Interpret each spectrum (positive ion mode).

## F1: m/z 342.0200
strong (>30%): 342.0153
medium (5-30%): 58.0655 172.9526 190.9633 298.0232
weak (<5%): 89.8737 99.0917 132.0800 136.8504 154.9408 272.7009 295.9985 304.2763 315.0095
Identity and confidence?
Mass differences fit HCN to 315.0095. No confident formula. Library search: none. Retention time: 0.9 min.

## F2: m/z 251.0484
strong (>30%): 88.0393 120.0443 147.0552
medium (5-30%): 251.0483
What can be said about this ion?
Ion C11H11N2O3S+, likely [M+H]+ of C11H10N2O3S; structure open. Retention time: 1.7 min.
Structure candidates for C11H10N2O3S [M+H]+, most likely first: O=C(O)C1CSC(c2nc3ccccc3o2)N1 (in silico) (5%) | O=C(O)C1CSC2(N1)C(=O)Nc1ccccc12 (3%) | O=C(O)C1CSC2Nc3ccccc3C(=O)N21 (in silico) (3%) | other (89%)
Peaks: 88.0393: C3H6NO2+ | 120.0443: C7H6NO+ | 147.0552: C8H7N2O+ | 251.0483: C11H11N2O3S+ (precursor)

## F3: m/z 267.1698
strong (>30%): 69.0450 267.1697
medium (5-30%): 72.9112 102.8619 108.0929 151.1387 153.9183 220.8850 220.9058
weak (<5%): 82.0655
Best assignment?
Ion C14H23N2O3+, likely [M+H]+ of C14H22N2O3; structure open. Retention time: 2.3 min.
Peaks: 69.0450: C3H5N2+ | 82.0655: C5H8N+ | 267.1697: C14H23N2O3+ (precursor)

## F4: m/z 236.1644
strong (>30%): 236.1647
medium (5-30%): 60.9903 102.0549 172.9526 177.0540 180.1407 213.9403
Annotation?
Ion C14H22NO2+, likely [M+H]+ of C14H21NO2; structure open. Retention time: 3.3 min.

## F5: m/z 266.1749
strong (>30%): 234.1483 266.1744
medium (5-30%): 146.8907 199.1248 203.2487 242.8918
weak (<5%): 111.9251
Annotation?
Tentative composition C15H24NO3+. Retention time: 3.4 min.

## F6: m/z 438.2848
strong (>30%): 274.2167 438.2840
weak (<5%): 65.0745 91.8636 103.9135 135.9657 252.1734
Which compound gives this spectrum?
Candidate ion formulas, none certain: C24H40NO6+ (41% of fragment height). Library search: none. Retention time: 3.7 min.

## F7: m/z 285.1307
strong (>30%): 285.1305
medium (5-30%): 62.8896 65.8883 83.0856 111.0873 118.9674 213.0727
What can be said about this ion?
Tentative composition C12H22NaO6+. Retention time: 3.9 min.

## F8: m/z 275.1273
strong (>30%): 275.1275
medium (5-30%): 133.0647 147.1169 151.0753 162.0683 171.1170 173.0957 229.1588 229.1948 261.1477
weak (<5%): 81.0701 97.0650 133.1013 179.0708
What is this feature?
Tentative composition C16H19O4+. Retention time: 4.4 min.
Peaks: 81.0701: C6H9+ | 97.0650: C6H9O+ | 133.0647: C9H9O+ | 133.1013: C10H13+ | 147.1169: C11H15+ | 151.0753: C9H11O2+ | 162.0683: C10H10O2+• | 171.1170: C13H15+ | 173.0957: C12H13O+ | 179.0708: C10H11O3+ (C6H8O lost) | 275.1275: C16H19O4+ (precursor)

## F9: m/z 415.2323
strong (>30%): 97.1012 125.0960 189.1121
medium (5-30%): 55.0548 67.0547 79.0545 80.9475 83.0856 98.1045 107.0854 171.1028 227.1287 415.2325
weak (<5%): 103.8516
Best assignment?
The ion is C21H35O8+. A better scan would help confirm this. Retention time: 4.6 min.
Peaks: 55.0548: C4H7+ | 67.0547: C5H7+ | 79.0545: C6H7+ | 83.0856: C6H11+ | 97.1012: C7H13+ | 107.0854: C8H11+ | 125.0960: C8H13O+ | 189.1121: C9H17O4+ | 227.1287: C12H19O4+ | 415.2325: C21H35O8+ (precursor)

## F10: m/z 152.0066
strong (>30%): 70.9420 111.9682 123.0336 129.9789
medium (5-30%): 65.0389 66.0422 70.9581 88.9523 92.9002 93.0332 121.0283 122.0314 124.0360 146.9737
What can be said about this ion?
No confident formula. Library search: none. Retention time: 5.0 min.

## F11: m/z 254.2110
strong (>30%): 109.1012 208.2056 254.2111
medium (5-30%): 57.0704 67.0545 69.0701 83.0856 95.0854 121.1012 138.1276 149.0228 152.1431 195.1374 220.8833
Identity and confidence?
The ion is C15H28NO2+. A better scan would help confirm this. Retention time: 5.0 min.
Peaks: 57.0704: C4H9+ | 67.0545: C5H7+ | 69.0701: C5H9+ | 83.0856: C6H11+ | 95.0854: C7H11+ | 109.1012: C8H13+ | 121.1012: C9H13+ | 138.1276: C9H16N+ | 152.1431: C10H18N+ | 195.1374: C12H19O2+ (C3H9N lost) | 208.2056: C14H26N+ (CH2O2 lost) | 254.2111: C15H28NO2+ (precursor)

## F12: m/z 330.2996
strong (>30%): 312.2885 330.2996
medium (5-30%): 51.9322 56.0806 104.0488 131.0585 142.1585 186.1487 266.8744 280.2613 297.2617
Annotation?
Tentative composition C19H40NO3+. Retention time: 5.3 min.
Structure candidates for C19H39NO3 [M+H]+, most likely first: Penaresidin A, CCC(C)C(O)CCCCCCCCCCC1NC(CO)C1O (16%) | Penaresidin B, CC(C)CC(O)CCCCCCCCCCC1NC(CO)C1O (8%) | other (76%)
Peaks: 142.1585: C9H20N+ | 186.1487: C10H20NO2+ | 312.2885: C19H38NO2+ (H2O lost) | 330.2996: C19H40NO3+ (precursor)

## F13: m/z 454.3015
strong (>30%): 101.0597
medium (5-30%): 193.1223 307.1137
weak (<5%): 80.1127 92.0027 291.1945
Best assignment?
Candidate ion formulas, none certain: C21H44NO9+ (71% of fragment height). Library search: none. Retention time: 5.5 min.

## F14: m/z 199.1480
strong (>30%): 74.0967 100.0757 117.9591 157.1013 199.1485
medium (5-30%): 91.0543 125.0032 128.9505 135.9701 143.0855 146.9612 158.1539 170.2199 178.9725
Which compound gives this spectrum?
The ion is C15H19+. Possibly formed in the source. Much of the strong signal is not assigned to this ion. Retention time: 5.5 min.

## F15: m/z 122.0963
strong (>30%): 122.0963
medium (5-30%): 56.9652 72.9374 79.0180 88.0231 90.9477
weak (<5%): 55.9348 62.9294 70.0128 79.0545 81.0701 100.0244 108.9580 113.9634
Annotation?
Tentative composition C8H12N+. Another ion of the same compound would help confirm this. Retention time: 5.6 min.

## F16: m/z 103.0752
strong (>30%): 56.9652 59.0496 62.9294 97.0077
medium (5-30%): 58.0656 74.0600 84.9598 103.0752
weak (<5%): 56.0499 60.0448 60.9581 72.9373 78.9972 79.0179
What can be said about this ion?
The ion is C5H11O2+. Much of the strong signal is not assigned to this ion. Retention time: 5.8 min.

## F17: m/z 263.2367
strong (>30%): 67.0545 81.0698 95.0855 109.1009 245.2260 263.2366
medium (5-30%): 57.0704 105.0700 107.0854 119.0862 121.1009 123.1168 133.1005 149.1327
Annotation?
The ion is C18H31O+. Retention time: 6.5 min.
Peaks: 57.0704: C4H9+ | 67.0545: C5H7+ | 81.0698: C6H9+ | 95.0855: C7H11+ | 105.0700: C8H9+ | 107.0854: C8H11+ | 109.1009: C8H13+ | 119.0862: C9H11+ | 121.1009: C9H13+ | 123.1168: C9H15+ | 133.1005: C10H13+ | 149.1327: C11H17+ | 245.2260: C18H29+ (H2O lost) | 263.2366: C18H31O+ (precursor)

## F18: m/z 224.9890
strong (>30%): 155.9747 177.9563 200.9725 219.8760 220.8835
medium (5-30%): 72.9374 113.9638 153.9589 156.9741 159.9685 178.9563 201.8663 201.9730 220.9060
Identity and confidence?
Likely inorganic or metal-containing ion. Retention time: 12.1 min.

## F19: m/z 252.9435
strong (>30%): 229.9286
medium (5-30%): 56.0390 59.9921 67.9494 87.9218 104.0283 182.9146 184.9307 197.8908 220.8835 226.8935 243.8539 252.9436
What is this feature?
Likely inorganic or metal-containing ion. Retention time: 12.4 min.

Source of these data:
Sample origin: Rattus norvegicus
Acquired on: Q Exactive
Preparation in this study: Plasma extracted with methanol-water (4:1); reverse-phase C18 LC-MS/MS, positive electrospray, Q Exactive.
Latitude and longitude as deposited: 40.10 N, 102.50 W
Strain: Sprague-Dawley
Time: day 60
Treatment: control diet
Extract: methanol-water (4:1)
Light cycle: normal light-dark
Method: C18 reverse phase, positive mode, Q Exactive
Material: blood plasma
Title: ONR Primary - Rat - plasma
